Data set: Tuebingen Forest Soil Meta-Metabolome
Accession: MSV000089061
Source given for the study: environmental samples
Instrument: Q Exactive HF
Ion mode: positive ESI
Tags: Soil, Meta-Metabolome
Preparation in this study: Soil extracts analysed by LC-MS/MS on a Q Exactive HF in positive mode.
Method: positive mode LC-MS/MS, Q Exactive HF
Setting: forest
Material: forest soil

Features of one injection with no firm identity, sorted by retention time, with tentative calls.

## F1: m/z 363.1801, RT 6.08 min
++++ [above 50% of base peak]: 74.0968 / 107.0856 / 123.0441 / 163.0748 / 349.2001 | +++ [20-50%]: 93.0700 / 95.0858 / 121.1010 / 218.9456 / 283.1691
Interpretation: C20H27O6+; most likely C20H26O6 as [M+H]+. No structure assigned.

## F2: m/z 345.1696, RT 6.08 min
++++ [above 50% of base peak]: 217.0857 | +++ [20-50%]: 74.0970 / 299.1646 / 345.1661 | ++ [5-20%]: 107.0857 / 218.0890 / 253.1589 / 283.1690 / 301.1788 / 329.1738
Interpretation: Precursor loses CH2O2 to 299.1646. C20H25O5+; most likely C20H24O5 as [M+H]+. No structure assigned.
Possible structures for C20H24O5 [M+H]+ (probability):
- CC1(C(=O)O)CCCC2(C)C3=C(CCC12)C(=O)C1=C(CC3)C(=O)OC1: 18%
- CC1=C2C(=O)C3=C(CC2OC1=O)C1(C)CCCC(C)(C(=O)O)C1CC3 (in silico): 7%
- CC1=C2C(=CC3C4(C)CCCC(C)(C(=O)O)C4CCC34OC24)OC1=O: 4%
- none of these: 71%

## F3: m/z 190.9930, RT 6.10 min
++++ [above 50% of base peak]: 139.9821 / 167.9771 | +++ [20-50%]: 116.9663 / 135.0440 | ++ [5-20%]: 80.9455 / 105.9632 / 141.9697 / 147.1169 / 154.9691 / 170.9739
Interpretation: Reads as inorganic or metal-containing ion.

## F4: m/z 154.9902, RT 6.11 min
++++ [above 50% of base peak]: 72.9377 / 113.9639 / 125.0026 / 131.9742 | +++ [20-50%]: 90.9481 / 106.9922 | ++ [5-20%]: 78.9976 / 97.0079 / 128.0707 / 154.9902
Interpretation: Reads as iron adduct ion (FeC4H7N2O+).

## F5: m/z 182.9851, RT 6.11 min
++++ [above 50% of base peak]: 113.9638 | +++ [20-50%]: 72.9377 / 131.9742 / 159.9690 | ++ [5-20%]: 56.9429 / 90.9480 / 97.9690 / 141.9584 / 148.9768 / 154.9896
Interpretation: Reads as inorganic or metal-containing ion.

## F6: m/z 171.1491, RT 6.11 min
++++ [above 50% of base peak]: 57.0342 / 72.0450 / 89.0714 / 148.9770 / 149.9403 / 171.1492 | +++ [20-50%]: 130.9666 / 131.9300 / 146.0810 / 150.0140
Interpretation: C9H19N2O+; most likely C9H18N2O as [M+H]+. No structure assigned. Much of the strong signal is not assigned to this ion.

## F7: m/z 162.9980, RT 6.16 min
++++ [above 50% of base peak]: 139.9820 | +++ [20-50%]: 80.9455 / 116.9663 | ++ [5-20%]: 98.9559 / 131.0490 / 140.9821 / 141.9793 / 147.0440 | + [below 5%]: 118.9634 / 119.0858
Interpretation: Reads as inorganic or metal-containing ion.

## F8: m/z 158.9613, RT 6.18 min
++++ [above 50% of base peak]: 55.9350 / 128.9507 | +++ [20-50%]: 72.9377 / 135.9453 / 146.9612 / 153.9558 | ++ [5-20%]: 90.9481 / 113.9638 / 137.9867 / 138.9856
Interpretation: Reads as inorganic or metal-containing ion.

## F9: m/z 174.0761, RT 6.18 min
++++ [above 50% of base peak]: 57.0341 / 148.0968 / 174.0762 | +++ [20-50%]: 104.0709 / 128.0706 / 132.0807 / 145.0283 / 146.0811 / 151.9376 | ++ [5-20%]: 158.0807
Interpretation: Precursor loses CO to 146.0811, CH2O2 to 128.0706. Tentative composition C7H12NO4+.

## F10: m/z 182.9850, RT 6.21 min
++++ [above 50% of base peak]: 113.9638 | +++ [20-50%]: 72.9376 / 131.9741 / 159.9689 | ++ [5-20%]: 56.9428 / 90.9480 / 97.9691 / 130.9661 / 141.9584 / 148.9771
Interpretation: Reads as inorganic or metal-containing ion.

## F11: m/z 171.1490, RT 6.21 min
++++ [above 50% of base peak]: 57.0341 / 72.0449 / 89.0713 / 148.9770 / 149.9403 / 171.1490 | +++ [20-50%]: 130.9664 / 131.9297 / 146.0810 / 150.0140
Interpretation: C9H19N2O+; most likely C9H18N2O as [M+H]+. No structure assigned. Much of the strong signal is not assigned to this ion.

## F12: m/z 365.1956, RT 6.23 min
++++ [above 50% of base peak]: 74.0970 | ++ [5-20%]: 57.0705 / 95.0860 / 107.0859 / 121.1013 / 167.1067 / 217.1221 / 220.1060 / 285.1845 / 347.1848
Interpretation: Precursor loses H2O to 347.1848. C20H29O6+; most likely C20H28O6 as [M+H]+. No structure assigned. Much of the strong signal is not assigned to this ion.

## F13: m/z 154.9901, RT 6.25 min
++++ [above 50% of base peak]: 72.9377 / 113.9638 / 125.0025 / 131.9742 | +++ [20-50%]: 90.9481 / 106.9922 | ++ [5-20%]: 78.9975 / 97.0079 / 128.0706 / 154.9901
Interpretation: Reads as iron adduct ion (FeC4H7N2O+).

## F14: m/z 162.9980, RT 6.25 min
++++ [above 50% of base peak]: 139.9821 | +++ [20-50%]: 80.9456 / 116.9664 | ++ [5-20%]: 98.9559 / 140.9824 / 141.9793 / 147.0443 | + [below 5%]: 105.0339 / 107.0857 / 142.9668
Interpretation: Reads as inorganic or metal-containing ion.

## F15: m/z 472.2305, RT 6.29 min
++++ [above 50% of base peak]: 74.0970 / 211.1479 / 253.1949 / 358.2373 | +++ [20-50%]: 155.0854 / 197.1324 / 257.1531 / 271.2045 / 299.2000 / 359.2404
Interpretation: By mass alone: 155.0854 C12H11+. No confident formula. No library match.

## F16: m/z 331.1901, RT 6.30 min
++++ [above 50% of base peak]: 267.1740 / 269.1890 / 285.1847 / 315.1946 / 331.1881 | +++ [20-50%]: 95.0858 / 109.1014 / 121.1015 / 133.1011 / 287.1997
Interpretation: Precursor loses CO2 to 287.1997, CH2O2 to 285.1847, CH2O2 + H2O to 267.1740. By mass alone: 109.1014 C8H13+, 95.0858 C7H11+. No confident formula. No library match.

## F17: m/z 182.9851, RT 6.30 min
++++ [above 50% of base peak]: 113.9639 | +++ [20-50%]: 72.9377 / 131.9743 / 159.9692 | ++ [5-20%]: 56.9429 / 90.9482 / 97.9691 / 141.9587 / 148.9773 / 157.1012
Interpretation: Reads as inorganic or metal-containing ion.

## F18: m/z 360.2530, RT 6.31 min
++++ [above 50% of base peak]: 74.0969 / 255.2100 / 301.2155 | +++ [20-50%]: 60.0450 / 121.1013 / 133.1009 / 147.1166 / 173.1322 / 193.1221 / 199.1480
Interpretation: C22H34NO3+; most likely C22H33NO3 as [M+H]+. No structure assigned.

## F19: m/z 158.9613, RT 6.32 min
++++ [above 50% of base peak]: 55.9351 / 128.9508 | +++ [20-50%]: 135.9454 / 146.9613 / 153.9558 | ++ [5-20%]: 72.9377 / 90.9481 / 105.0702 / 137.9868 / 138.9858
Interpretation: Reads as inorganic or metal-containing ion.

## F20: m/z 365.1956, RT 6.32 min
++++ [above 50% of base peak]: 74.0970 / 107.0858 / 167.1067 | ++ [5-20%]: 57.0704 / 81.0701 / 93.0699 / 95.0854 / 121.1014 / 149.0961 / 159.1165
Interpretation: C20H29O6+; most likely C20H28O6 as [M+H]+. No structure assigned.

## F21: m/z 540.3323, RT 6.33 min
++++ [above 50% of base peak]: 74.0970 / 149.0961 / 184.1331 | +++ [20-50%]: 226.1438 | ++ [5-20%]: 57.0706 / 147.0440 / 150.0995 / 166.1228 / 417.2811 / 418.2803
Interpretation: By mass alone: 166.1228 C10H16NO+. No confident formula. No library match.

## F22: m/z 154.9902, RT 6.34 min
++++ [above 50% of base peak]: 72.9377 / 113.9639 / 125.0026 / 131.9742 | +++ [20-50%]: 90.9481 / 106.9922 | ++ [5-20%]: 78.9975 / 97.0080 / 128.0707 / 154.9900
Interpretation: Reads as iron adduct ion (FeC4H7N2O+).

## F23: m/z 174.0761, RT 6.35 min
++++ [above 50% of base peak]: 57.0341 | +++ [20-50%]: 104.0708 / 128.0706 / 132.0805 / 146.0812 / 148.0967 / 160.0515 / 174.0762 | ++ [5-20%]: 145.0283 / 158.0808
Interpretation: Precursor loses CO to 146.0812, CH2O2 to 128.0706. Tentative composition C7H12NO4+.

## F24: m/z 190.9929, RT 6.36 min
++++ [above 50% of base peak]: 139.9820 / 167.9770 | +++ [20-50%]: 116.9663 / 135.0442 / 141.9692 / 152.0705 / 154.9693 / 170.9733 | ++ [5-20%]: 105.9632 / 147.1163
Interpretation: Reads as inorganic or metal-containing ion.

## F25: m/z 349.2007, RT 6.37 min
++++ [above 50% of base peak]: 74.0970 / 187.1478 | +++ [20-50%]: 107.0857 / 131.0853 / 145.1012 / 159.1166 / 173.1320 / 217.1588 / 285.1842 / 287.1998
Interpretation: Precursor loses CH2O2 + H2O to 285.1842, C5H8O4 to 217.1588, C6H10O5 to 187.1478. C20H29O5+; most likely C20H28O5 as [M+H]+. No structure assigned.

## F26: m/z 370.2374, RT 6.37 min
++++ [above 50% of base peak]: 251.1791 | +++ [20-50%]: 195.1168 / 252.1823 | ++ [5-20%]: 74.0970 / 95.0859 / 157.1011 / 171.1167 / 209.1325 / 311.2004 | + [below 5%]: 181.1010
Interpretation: Tentative composition C23H32NO3+.

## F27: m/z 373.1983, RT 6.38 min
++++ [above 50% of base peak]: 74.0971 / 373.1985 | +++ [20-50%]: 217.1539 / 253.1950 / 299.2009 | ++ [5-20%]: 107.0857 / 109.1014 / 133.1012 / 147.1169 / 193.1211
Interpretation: C20H30NaO5+; most likely C20H30O5 as [M+Na]+. No structure assigned.

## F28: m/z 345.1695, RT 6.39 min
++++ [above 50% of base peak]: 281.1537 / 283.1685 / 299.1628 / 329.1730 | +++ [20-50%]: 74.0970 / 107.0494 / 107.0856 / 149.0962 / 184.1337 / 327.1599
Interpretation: Precursor loses H2O to 327.1599, CH2O2 + H2O to 281.1537. C20H25O5+; most likely C20H24O5 as [M+H]+. No structure assigned.

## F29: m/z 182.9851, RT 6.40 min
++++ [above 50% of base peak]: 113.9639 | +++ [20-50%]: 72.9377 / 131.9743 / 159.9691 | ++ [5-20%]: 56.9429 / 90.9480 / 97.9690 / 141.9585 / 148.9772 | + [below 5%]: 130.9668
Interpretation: Reads as inorganic or metal-containing ion.

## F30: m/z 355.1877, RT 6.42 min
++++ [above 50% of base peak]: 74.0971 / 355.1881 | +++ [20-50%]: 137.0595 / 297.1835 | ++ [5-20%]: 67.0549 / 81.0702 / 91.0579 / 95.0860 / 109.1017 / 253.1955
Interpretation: C20H28NaO4+; most likely C20H28O4 as [M+Na]+. No structure assigned.

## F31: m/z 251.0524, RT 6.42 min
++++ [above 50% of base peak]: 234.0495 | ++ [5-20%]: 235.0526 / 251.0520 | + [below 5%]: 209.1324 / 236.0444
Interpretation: Tentative composition C10H12NaO6+.

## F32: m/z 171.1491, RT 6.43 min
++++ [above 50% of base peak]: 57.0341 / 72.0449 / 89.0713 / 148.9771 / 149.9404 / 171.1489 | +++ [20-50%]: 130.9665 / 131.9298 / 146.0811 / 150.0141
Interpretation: C9H19N2O+; most likely C9H18N2O as [M+H]+. No structure assigned. Much of the strong signal is not assigned to this ion.

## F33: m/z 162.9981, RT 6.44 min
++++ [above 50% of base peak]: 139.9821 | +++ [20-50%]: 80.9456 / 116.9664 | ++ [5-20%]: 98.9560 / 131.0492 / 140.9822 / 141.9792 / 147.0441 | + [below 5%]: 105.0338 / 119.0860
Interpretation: Reads as inorganic or metal-containing ion.

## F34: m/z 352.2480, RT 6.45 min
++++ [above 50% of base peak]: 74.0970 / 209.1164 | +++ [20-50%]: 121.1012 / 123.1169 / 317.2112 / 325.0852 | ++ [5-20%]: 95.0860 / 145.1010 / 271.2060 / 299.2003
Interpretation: Precursor loses H2O + NH3 to 317.2112. Tentative composition C20H34NO4+.
